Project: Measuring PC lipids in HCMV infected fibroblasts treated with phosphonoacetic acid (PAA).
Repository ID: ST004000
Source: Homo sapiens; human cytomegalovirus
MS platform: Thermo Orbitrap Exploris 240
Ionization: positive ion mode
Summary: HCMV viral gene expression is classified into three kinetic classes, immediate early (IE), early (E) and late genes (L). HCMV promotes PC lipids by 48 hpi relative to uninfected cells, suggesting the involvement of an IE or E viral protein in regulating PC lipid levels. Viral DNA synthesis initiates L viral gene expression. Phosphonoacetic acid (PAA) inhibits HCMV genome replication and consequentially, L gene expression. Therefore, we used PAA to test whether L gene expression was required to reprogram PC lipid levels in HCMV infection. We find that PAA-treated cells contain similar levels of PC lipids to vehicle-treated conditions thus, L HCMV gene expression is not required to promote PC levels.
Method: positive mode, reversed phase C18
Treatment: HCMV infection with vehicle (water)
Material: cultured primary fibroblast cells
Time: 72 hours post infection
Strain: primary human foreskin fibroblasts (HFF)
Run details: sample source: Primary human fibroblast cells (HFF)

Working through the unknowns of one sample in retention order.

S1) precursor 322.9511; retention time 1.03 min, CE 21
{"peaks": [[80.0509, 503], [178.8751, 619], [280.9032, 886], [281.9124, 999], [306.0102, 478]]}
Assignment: Reads as inorganic or metal-containing ion. Confidence 0.65.

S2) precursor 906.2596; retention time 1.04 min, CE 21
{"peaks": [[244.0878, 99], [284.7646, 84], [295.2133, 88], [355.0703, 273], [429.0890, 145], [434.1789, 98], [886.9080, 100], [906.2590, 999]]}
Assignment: Reads as siloxane background ion. This scan alone may not settle the call. Confidence 0.93.

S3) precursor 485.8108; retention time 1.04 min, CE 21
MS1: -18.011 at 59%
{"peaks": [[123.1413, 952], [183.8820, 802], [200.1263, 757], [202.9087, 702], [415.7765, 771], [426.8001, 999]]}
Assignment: Reads as inorganic or metal-containing ion. Confidence 0.65.

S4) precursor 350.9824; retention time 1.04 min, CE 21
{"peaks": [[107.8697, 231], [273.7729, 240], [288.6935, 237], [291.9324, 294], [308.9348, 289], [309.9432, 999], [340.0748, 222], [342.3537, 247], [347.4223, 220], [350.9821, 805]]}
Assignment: Reads as inorganic or metal-containing ion. Confidence 0.65.

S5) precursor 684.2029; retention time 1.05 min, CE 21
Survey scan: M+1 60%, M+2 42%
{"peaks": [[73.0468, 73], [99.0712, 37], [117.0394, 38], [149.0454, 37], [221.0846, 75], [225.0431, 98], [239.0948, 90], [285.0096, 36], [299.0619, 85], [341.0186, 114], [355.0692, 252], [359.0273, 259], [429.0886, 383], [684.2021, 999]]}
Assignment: Reads as siloxane background ion. Confidence 0.95.

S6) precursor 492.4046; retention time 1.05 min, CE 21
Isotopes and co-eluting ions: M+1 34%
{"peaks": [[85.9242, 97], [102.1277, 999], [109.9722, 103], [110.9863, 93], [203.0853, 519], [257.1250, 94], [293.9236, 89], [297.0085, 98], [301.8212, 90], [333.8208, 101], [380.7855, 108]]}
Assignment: Tentative composition C30H54NO4+. Confidence 0.74.
Peaks: 102.1277 C6H16N+

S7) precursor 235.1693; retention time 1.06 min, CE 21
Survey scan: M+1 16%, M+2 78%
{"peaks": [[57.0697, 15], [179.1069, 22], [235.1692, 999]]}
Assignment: [M+H]+ of C15H22O2, probably 3,5-Ditert-butyl-4-hydroxybenzaldehyde, CC(C)(C)c1cc(C=O)cc(C(C)(C)C)c1O. Confidence 0.88.
Chance of each structure for C15H22O2 [M+H]+: 3,5-Ditert-butyl-4-hydroxybenzaldehyde, CC(C)(C)c1cc(C=O)cc(C(C)(C)C)c1O: 88%; 3,5-Di-tert-butylsalicylaldehyde, CC(C)(C)c1cc(C=O)c(O)c(C(C)(C)C)c1: 6%; none of these: 6%
Peaks: 57.0697 C4H9+ loss of C11H14O2; 179.1069 C11H15O2+ loss of C4H8; 235.1692 C15H23O2+ (precursor)

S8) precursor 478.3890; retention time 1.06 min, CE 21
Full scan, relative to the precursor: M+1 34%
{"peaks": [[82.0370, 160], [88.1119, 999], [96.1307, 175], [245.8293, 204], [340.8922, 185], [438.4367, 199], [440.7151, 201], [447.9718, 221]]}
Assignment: Tentative composition C29H52NO4+. Much of the strong signal is not assigned to this ion.

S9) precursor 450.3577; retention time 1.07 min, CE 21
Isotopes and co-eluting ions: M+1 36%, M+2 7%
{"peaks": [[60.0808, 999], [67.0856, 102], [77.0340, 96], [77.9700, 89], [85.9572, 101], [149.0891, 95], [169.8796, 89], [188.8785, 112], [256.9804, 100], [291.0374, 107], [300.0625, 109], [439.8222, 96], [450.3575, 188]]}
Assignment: Tentative composition C27H48NO4+. This scan alone may not settle the call. Confidence 0.86.
Peaks: 60.0808 C3H10N+; 450.3575 C27H48NO4+ (precursor)

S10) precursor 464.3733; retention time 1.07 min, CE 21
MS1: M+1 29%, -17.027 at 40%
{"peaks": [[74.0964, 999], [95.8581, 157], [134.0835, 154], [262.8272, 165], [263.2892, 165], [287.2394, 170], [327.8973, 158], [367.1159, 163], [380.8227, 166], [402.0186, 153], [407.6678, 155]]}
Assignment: Tentative composition C28H50NO4+. Much of the strong signal is not assigned to this ion.

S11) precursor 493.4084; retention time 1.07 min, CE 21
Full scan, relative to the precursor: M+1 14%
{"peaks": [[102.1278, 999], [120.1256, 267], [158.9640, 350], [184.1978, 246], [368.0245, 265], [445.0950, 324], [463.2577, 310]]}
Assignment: Tentative composition C30H54NO4+. What was isolated is the M+1 isotope of that ion.

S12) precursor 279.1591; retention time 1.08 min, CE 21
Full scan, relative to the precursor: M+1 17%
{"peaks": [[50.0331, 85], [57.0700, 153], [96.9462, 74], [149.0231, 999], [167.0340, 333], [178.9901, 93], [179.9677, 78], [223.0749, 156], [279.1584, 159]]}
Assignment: Tentatively MEHP, CCCCC(CC)COC(=O)c1ccccc1C(=O)O (C16H22O4, [M+H]+). Confidence 0.64.
Chance of each structure for C16H22O4 [M+H]+: MEHP, CCCCC(CC)COC(=O)c1ccccc1C(=O)O: 64%; Octyl hydrogen phthalate, CCCCCCCCOC(=O)c1ccccc1C(=O)O: 4%; none of these: 32%
Peaks: 57.0700 C4H9+; 149.0231 C8H5O3+ loss of C8H18O; 167.0340 C8H7O4+ loss of C8H16; 279.1584 C16H23O4+ (precursor)

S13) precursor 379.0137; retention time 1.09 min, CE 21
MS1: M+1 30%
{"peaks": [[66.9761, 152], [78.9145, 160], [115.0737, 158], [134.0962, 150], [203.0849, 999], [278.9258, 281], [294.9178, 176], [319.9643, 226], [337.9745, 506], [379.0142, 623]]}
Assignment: Reads as inorganic or metal-containing ion. This scan alone may not settle the call. Confidence 0.78.

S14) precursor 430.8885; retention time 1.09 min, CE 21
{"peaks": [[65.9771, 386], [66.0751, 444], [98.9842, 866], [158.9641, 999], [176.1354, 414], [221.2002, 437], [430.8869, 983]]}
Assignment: Reads as inorganic or metal-containing ion. Confidence 0.80. The spectrum may be mixed.

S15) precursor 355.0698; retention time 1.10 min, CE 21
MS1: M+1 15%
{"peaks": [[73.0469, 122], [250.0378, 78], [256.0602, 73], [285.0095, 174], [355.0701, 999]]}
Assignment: Reads as siloxane background ion. This scan alone may not settle the call. Confidence 0.93.

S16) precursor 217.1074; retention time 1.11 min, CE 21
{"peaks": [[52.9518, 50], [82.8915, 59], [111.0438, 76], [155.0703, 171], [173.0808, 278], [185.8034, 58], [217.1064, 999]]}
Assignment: Tentative composition C10H17O5+. This scan alone may not settle the call. Confidence 0.69.
Peaks: 111.0438 C6H7O2+ loss of C4H10O3; 155.0703 C8H11O3+ loss of C2H6O2; 173.0808 C8H13O4+ loss of C2H4O; 217.1064 C10H17O5+ (precursor)

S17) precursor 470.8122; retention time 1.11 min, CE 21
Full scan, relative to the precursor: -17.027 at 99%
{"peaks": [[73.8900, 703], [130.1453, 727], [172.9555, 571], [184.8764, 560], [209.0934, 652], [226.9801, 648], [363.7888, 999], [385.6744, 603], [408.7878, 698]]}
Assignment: Reads as inorganic or metal-containing ion. Confidence 0.65.

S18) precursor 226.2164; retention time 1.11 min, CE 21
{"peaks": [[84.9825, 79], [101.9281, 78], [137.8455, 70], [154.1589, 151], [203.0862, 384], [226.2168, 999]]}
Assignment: Tentative composition C14H28NO+. This scan alone may not settle the call. The spectrum may be mixed.

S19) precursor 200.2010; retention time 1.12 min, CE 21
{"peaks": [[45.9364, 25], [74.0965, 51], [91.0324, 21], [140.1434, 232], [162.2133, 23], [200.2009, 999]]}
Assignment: Ion C12H26NO+, likely [M+H]+ of C12H25NO; structure open. Confidence 0.79.
Peaks: 74.0965 C4H12N+ loss of C8H14O; 140.1434 C9H18N+ loss of C3H8O; 200.2009 C12H26NO+ (precursor)

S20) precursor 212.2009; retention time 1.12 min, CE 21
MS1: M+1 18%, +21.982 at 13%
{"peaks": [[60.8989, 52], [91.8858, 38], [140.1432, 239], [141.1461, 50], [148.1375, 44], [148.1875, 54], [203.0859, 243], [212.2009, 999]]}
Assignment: Tentative composition C13H26NO+. This scan alone may not settle the call.

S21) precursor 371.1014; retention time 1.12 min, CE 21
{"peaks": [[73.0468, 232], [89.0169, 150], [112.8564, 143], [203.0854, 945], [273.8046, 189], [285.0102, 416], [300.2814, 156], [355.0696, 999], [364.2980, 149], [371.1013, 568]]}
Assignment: Reads as siloxane background ion. Confidence 0.95.

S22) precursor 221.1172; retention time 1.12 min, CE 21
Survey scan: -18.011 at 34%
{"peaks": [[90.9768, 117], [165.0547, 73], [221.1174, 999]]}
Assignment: Tentative composition C13H17O3+. May be an in-source fragment.

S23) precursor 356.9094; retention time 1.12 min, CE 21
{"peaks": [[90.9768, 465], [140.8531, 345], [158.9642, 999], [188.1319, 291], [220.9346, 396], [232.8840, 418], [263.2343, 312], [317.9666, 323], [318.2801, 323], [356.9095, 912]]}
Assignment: Reads as inorganic or metal-containing ion. Confidence 0.65.

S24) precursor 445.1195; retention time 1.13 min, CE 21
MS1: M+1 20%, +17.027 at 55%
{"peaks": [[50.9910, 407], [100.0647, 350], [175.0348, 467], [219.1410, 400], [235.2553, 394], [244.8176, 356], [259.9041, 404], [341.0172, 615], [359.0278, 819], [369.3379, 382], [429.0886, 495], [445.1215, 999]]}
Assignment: Reads as siloxane background ion. This scan alone may not settle the call. Confidence 0.93.

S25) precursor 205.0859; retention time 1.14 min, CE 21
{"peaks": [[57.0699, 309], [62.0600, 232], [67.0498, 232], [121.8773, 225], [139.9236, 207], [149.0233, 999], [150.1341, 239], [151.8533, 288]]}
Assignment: The ion is C12H13O3+.

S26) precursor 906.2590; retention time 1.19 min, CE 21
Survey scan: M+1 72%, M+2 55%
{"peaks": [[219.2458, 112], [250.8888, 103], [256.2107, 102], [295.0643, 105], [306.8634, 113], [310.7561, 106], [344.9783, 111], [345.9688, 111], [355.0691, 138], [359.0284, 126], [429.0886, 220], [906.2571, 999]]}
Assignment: Reads as siloxane background ion. This scan alone may not settle the call. Confidence 0.93.

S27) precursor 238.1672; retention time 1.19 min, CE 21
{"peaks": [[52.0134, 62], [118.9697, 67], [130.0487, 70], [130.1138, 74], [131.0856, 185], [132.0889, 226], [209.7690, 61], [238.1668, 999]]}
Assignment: The ion is C18H21+. What was isolated is the M+1 isotope of that ion.

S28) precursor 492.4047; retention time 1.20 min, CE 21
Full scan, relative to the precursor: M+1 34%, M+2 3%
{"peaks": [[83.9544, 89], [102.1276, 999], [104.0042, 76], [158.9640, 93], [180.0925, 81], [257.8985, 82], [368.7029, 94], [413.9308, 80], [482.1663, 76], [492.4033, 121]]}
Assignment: [M+H]+ of C30H53NO4; a weak lead is CCCCCCNC(=O)CCC(C)C1CCC2C3C(O)CC4CC(O)CCC4(C)C3CC(O)C12C or something close to it. This scan alone may not settle the call. Confidence 0.67.
Chance of each structure for C30H53NO4 [M+H]+: CCCCCCNC(=O)CCC(C)C1CCC2C3C(O)CC4CC(O)CCC4(C)C3CC(O)C12C: 36%; CCCCCCNC(=O)CCC(C)C1CCC2C3C(O)C(O)C4CC(O)CCC4(C)C3CCC12C (in silico): 5%; none of these: 59%
Peaks: 102.1276 C6H16N+; 492.4033 C30H54NO4+ (precursor)

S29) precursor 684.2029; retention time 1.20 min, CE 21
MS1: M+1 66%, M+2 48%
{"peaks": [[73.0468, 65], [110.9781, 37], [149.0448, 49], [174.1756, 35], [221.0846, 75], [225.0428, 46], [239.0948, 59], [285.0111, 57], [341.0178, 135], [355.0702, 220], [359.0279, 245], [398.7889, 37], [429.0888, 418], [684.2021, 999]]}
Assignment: Reads as siloxane background ion. Confidence 0.95.
